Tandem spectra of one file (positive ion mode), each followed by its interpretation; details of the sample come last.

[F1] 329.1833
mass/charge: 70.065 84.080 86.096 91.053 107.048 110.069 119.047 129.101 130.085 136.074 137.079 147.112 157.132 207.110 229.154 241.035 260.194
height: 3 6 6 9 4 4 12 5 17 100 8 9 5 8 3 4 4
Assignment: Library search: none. Formula: undetermined. Low-mass fragments fit 86.096 C5H12N+, 84.080 C5H10N+. tR 158 s.

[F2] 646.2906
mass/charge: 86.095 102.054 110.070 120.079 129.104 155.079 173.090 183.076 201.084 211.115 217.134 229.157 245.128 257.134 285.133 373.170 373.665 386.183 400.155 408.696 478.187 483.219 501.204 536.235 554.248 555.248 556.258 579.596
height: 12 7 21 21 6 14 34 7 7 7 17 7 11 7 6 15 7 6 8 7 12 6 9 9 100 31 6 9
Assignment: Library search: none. Formula: undetermined. Low-mass fragments fit 102.054 C4H8NO2+, 86.095 C5H12N+. tR 239 s.

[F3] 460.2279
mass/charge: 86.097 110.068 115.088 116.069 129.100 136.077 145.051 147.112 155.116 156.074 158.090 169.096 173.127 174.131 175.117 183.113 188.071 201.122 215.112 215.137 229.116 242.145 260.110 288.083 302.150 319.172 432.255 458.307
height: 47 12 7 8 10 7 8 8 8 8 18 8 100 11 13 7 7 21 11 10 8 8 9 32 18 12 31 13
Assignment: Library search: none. Formula: undetermined. Low-mass fragments fit 116.069 C5H10NO2+, 86.097 C5H12N+. tR 160 s.

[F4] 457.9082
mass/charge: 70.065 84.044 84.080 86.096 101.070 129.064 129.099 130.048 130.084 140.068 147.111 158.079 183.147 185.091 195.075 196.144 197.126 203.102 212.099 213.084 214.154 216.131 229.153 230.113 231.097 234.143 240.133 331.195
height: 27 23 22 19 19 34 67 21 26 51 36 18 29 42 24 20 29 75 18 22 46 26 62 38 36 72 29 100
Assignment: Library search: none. Formula: undetermined. Low-mass fragments fit 101.070 C4H9N2O+, 86.096 C5H12N+, 84.080 C5H10N+, 84.044 C4H6NO+, 70.065 C4H8N+. tR 135 s.

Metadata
Organism or sample type: Mus musculus
Acquired on: impact
Method: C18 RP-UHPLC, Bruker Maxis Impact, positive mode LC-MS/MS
Tags: GNPS, Metabolomics, mus musculus
